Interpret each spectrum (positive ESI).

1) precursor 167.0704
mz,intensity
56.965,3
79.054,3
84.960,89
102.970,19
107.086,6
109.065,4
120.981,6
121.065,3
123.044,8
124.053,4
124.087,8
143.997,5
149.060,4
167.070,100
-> Composition C9H11O3+; not identified further. Possibly formed in the source. Some main peaks are unassigned, so the spectrum may be mixed. It comes off at 105 s.

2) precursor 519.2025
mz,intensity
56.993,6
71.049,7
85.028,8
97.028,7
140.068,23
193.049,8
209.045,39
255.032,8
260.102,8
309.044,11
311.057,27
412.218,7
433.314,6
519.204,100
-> Small ions: 85.028 C4H5O2+. It comes off at 110 s.

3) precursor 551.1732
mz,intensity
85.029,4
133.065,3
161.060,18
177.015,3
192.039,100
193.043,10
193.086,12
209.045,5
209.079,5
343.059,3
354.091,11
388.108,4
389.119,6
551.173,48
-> Tentative composition C24H32NaO13+. It comes off at 107 s.
Peak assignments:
- m/z 161.060 C10H9O2+
- m/z 192.039 C8H9NaO4+•
- m/z 193.086 C11H13O3+
- m/z 209.045 C10H9O5+
- m/z 209.079 C9H14NaO4+
- m/z 354.091 C14H19NaO9+•
- m/z 389.119 C18H22NaO8+
- m/z 551.173 precursor

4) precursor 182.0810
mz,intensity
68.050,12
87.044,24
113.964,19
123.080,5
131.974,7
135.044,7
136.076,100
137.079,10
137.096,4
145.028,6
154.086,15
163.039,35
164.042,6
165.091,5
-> Likely formula C9H11NO3 ([M+H]+, ion C9H12NO3+). It comes off at 106 s.
Peak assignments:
- m/z 68.050 C4H6N+
- m/z 87.044 C4H7O2+
- m/z 123.080 C8H11O+
- m/z 135.044 C8H7O2+
- m/z 136.076 C8H10NO+
- m/z 154.086 C8H12NO2+

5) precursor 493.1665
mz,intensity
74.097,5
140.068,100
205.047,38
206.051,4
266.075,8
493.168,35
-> Composition C22H30NaO11+; not identified further. A better scan would help confirm this. Some main peaks are unassigned, so the spectrum may be mixed. It comes off at 101 s.

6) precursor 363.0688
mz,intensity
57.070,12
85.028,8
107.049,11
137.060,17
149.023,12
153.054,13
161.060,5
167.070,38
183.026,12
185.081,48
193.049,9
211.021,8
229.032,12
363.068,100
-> Small ions: 85.028 C4H5O2+, 57.070 C4H9+. Formula candidates: C15H16NaO9+ (97% of fragment height); C21H15O4S+ (94% of fragment height). It comes off at 101 s.

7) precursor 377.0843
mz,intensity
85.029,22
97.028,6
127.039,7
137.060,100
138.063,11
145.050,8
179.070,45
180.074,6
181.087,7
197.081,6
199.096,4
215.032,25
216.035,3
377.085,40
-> Likely formula C16H18O9 ([M+Na]+, ion C16H18NaO9+). It comes off at 102 s.
Peak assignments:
- m/z 85.029 C4H5O2+
- m/z 97.028 C5H5O2+
- m/z 127.039 C6H7O3+
- m/z 145.050 C6H9O4+
- m/z 179.070 C10H11O3+
- m/z 181.087 C10H13O3+
- m/z 197.081 C10H13O4+
- m/z 215.032 C10H8NaO4+
- m/z 377.085 precursor

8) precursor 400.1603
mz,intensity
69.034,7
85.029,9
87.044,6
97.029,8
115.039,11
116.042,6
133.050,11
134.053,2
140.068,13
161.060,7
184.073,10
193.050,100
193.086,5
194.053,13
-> Small ions: 115.039 C5H7O3+, 87.044 C4H7O2+, 85.029 C4H5O2+, 69.034 C4H5O+. It comes off at 102 s.

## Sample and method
Sample origin: Mus musculus
Acquired on: Q Exactive
Preparation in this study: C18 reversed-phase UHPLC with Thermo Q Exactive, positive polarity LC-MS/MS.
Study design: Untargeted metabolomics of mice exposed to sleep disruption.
Treatment: sleep disruption (group not specified)
Method: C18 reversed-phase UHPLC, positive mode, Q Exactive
Strain: C57BL/6N
Title: ONR MouseStudy
Keywords: Sleep disruption
MassIVE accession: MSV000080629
